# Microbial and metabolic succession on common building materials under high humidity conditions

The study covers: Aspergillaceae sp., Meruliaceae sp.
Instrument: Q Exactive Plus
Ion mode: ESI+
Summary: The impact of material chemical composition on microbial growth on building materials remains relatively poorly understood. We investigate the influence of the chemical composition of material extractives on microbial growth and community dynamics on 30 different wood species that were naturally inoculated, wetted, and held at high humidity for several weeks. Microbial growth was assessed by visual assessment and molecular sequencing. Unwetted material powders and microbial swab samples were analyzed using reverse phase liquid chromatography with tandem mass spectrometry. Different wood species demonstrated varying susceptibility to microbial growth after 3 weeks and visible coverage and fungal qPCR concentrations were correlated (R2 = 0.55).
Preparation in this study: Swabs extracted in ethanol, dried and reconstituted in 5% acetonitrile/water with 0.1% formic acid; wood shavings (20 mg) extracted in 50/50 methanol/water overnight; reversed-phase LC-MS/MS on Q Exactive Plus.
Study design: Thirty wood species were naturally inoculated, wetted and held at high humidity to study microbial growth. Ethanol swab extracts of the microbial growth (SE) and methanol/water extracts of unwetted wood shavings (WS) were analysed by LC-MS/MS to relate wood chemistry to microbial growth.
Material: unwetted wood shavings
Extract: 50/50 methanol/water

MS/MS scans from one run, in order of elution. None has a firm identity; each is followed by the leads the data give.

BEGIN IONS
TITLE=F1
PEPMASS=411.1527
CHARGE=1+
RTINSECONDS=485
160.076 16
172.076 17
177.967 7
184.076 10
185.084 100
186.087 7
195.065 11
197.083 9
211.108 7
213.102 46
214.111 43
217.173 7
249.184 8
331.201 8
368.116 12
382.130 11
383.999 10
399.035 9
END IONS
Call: No annotation.

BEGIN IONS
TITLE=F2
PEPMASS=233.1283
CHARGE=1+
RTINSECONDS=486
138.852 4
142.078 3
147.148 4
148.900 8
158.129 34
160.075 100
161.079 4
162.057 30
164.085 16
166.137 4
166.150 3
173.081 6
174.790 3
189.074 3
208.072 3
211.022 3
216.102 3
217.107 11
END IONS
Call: C13H17N2O2+; most likely C13H16N2O2 as [M+H]+. No structure assigned. Confidence 0.81.

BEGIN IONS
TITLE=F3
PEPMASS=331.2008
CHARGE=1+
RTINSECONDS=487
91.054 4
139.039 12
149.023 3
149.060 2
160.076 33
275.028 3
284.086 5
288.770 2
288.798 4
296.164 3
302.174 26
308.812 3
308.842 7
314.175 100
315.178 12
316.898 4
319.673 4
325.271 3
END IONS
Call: Neutral losses: NH3 to 314.175. C19H27N2O3+; most likely C19H26N2O3 as [M+H]+. No structure assigned. Confidence 0.83.
Possible structures for C19H26N2O3 [M+H]+ (probability): O=C(O)CCCCCCCC1NCCc2c1[nH]c1ccc(O)cc21 (in silico) (0.15) | none of these (0.85)

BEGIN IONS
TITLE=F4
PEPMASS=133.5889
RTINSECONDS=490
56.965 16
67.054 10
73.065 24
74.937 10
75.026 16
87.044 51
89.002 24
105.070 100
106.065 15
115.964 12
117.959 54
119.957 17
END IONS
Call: Unassigned.

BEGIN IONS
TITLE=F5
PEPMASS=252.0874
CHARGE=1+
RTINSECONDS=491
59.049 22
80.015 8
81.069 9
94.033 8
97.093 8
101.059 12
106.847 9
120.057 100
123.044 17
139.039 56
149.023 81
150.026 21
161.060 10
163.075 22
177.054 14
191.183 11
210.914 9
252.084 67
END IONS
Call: Neutral losses: C5H7NO3 to 123.044. By mass alone: 139.039 C7H7O3+, 123.044 C7H7O2+, 81.069 C6H9+, 59.049 C3H7O+. Candidate ion formulas, none certain: C12H14NO5+ 0.50.

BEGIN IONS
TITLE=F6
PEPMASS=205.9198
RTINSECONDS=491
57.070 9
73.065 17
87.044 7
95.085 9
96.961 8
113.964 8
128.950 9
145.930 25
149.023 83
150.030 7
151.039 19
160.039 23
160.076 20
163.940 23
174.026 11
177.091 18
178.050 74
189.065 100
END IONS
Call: Unassigned.

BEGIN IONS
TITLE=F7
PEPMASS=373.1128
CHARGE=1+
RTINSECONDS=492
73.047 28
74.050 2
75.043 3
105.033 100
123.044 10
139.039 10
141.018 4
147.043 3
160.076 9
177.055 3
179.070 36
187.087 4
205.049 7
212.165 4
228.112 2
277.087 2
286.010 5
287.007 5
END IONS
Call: Tentatively O=C(OCC(O)COC1OC(C(=O)O)C(O)C(O)C1O)c1ccccc1 or a related isomer (C16H20O10, [M+H]+). Confidence 0.58.
Possible structures for C16H20O10 [M+H]+ (probability): O=C(OCC(O)COC1OC(C(=O)O)C(O)C(O)C1O)c1ccccc1 (0.58) | O=C(OCC(CO)OC1OC(C(=O)O)C(O)C(O)C1O)c1ccccc1 (in silico) (0.07) | none of these (0.35)

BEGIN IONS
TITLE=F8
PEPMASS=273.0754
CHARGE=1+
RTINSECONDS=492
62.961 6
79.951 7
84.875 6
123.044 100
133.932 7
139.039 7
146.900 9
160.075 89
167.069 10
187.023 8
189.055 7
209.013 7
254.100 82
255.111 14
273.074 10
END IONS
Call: Composition C15H13O5+; not identified further. A better scan would help confirm this. Some main peaks are unassigned, so the spectrum may be mixed.

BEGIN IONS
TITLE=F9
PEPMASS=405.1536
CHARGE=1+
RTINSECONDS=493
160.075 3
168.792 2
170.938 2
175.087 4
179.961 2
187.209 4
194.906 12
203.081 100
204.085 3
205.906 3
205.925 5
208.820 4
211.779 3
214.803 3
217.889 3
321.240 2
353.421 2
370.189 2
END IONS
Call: Best ion formula, uncertain: C21H25O8+. A better scan would help confirm this. Some main peaks are unassigned, so the spectrum may be mixed.

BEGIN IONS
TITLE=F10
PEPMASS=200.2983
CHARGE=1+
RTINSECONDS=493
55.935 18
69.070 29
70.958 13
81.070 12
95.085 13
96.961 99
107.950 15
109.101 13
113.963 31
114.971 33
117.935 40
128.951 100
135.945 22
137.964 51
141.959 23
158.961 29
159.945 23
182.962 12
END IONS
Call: Unknown.

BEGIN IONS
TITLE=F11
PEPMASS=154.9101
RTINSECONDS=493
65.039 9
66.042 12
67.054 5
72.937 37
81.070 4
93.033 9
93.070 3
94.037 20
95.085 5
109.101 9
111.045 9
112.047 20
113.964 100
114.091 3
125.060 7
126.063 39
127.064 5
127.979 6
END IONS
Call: Unassigned.

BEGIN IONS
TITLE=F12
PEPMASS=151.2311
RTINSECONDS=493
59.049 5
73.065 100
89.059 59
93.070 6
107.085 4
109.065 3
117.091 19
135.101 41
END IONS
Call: Unknown.

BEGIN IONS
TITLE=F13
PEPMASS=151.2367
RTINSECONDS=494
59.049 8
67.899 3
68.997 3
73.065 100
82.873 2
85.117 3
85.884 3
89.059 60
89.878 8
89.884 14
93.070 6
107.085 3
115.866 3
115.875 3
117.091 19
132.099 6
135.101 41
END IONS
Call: Not annotated.

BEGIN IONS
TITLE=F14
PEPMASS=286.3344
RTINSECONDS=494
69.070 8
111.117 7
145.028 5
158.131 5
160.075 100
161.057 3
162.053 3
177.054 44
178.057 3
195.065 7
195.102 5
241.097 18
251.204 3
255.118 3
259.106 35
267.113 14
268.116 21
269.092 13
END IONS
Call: By mass alone: 69.070 C5H9+.

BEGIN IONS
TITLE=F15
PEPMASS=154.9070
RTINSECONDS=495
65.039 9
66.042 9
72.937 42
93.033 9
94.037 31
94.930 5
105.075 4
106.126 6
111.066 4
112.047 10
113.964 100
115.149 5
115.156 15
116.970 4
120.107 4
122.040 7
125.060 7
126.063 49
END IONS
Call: Unassigned.
